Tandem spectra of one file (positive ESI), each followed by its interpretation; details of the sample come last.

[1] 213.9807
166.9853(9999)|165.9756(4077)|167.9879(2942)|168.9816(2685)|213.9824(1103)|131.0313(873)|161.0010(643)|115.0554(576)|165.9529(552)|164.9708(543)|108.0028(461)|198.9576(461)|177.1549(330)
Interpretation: Ion formula probably C8H8NS3+. This spectrum alone may not be enough to confirm it. Confidence 0.80. Eluted at 5.6 min.
Chance of each structure for C8H7NS3 [M+H]+: 2-(methyldisulfanyl)-1,3-benzothiazole, CSSc1nc2ccccc2s1: 0.38; none of these: 0.62

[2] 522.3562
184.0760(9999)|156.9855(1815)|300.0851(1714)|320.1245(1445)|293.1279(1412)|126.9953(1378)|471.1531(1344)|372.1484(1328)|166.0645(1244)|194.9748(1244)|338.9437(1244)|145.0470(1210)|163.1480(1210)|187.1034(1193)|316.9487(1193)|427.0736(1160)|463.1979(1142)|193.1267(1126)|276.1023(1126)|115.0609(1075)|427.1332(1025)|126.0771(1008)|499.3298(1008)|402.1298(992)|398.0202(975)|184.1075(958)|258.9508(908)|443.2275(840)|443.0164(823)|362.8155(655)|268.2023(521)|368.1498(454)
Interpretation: Ion formula probably C26H53NO7P+. Much of the strong signal is not assigned to this ion. Eluted at 6.2 min.

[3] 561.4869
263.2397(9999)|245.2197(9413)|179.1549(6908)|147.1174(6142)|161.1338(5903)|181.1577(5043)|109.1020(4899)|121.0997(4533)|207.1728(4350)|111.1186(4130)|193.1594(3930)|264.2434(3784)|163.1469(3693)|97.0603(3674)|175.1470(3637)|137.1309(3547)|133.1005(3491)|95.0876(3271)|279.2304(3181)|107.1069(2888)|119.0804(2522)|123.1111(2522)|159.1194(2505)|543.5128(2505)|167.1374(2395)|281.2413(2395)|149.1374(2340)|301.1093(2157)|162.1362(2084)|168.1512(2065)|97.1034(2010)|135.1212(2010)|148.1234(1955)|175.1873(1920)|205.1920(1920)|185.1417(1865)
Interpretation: Ion formula probably C36H65O4+. Much of the strong signal is not assigned to this ion. Eluted at 7.4 min.

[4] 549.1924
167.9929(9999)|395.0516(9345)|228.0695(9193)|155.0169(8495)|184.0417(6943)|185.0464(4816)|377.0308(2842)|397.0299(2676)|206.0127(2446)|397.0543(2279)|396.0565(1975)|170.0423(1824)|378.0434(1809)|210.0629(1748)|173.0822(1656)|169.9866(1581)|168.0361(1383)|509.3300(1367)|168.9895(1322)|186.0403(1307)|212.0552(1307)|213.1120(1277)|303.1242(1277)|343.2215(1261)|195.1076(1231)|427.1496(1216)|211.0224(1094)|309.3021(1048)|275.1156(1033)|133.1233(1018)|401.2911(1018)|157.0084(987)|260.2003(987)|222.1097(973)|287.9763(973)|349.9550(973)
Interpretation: Likely formula C27H36N2O4S3 ([M+H]+, ion C27H37N2O4S3+). This scan alone may not settle the call. Confidence 0.74. Eluted at 7.7 min.

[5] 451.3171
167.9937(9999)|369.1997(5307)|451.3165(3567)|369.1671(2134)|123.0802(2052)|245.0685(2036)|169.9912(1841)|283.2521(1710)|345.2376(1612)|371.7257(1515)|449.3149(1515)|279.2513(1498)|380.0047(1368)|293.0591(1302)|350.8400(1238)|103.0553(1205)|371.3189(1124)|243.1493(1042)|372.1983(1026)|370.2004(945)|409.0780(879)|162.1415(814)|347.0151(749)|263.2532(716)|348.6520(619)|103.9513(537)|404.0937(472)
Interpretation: Composition C28H44NaO3+; not identified further. This ion alone may not settle the call. Much of the strong signal is not assigned to this ion. Eluted at 8.2 min.

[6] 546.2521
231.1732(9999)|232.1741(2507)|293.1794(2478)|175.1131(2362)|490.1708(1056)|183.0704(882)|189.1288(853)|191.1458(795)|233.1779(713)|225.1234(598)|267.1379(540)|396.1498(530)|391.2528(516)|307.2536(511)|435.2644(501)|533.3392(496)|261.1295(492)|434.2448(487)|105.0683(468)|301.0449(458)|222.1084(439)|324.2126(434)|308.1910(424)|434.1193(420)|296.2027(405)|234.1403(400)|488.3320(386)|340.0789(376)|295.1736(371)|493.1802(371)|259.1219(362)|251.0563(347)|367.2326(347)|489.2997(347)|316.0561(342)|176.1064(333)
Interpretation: Not annotated. Eluted at 8.3 min.

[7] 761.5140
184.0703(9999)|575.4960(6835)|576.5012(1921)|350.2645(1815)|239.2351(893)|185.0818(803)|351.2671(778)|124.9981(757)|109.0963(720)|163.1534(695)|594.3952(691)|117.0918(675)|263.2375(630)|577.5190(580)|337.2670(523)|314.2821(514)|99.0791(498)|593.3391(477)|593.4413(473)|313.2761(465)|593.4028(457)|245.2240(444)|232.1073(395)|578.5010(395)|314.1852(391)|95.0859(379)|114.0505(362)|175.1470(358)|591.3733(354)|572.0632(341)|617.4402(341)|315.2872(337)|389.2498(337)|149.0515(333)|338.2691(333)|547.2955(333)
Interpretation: Ion formula probably C40H75NO10P+. What was isolated is the M+1 isotope of that ion. Eluted at 8.7 min.

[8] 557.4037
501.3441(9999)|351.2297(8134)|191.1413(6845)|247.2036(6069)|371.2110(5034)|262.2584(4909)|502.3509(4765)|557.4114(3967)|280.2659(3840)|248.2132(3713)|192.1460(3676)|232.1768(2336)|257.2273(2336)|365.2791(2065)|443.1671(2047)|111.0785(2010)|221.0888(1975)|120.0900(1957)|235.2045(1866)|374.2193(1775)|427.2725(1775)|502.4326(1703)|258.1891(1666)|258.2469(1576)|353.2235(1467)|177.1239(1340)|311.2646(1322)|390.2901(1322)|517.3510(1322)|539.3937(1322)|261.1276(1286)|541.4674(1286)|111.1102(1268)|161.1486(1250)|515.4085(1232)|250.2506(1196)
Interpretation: Neutral losses: H2O to 539.3937, C4H8 to 501.3441. Eluted at 9.2 min.

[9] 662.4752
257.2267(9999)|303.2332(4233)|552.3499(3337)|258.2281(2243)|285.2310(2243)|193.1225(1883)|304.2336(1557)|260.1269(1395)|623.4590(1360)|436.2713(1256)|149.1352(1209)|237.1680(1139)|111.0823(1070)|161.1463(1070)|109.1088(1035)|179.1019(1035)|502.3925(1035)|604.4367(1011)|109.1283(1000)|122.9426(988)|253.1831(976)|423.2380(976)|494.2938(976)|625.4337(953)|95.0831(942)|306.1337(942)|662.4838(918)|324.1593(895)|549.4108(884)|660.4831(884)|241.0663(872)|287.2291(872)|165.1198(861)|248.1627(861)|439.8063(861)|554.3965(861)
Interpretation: Ion formula probably C35H69NO8P+. Confidence 0.58. Eluted at 9.2 min.

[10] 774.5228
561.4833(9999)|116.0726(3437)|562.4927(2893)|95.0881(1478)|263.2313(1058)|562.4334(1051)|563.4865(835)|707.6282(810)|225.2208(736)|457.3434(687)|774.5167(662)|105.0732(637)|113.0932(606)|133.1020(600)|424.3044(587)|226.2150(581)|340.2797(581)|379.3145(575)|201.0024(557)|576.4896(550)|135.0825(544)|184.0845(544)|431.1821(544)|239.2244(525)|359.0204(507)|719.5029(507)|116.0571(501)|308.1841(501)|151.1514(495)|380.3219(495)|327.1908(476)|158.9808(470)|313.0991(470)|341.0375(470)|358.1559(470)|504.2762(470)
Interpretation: A weak lead: PS 35:2, C41H76NO10P, [M+H]+. This scan alone may not settle the call. Confidence 0.65. Eluted at 9.5 min.

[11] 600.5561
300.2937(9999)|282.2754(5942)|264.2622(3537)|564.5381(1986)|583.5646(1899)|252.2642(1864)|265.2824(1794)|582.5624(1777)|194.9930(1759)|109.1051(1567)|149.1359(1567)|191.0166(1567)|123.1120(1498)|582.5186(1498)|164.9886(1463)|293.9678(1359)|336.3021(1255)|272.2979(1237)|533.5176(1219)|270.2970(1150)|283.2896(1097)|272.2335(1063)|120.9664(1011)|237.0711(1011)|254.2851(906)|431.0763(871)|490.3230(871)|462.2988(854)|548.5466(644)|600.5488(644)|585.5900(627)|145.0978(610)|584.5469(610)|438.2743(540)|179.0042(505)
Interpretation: Neutral losses: 2 H2O to 564.5381. Ion formula probably C36H74NO5+. Much of the strong signal is not assigned to this ion. Eluted at 9.8 min.

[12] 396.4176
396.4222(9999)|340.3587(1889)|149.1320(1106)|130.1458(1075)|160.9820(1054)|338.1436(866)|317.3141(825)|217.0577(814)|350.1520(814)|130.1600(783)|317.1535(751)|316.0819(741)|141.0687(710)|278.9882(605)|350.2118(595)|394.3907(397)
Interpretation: Ion formula probably C26H54NO+. This scan alone may not settle the call. Eluted at 9.8 min.

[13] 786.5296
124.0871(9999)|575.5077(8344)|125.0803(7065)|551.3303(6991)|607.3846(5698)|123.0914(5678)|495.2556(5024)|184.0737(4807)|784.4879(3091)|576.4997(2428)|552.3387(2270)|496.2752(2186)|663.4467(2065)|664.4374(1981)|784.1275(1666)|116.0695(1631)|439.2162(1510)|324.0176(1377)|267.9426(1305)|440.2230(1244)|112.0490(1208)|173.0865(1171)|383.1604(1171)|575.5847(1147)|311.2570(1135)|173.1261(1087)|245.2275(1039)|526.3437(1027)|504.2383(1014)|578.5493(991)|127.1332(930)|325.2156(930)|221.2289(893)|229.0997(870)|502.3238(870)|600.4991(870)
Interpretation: Ion formula probably C42H77NO10P+. Confidence 0.58. Eluted at 10.4 min.

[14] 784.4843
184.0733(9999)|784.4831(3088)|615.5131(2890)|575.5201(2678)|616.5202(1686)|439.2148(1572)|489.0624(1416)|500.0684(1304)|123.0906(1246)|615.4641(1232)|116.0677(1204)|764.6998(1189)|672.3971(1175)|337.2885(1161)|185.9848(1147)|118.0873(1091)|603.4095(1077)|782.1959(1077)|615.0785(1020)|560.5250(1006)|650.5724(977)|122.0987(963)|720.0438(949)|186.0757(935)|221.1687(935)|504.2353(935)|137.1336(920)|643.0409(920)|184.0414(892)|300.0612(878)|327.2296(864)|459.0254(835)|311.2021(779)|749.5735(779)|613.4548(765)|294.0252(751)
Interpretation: Small ions: 137.1336 C10H17+, 118.0873 C5H12NO2+. Eluted at 10.5 min.

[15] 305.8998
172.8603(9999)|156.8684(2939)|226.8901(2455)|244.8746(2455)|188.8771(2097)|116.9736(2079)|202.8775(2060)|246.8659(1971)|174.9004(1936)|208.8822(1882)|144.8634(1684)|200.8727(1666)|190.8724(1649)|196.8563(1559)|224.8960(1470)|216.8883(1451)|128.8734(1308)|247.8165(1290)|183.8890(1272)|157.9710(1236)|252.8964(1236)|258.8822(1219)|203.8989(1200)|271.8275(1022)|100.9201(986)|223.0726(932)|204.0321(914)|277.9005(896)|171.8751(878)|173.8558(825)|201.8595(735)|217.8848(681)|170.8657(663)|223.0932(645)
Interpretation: Ion formula probably C4H7Cl2KNO6S+. This ion alone may not settle the call. Much of the strong signal is not assigned to this ion. Eluted at 12.5 min.

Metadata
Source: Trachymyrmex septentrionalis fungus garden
MS platform: maXis
Preparation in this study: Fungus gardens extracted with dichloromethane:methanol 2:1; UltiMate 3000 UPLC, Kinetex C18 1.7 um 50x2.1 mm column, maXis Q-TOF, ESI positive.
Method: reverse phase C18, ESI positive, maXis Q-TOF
Extract: dichloromethane-methanol 2:1
Latitude and longitude as deposited: 33.08 N, 81.77 W
Material: fungus garden
Title: IIN - Fungus-growing T. septentrionalis Gardens Extracts LC-MS/MS
MassIVE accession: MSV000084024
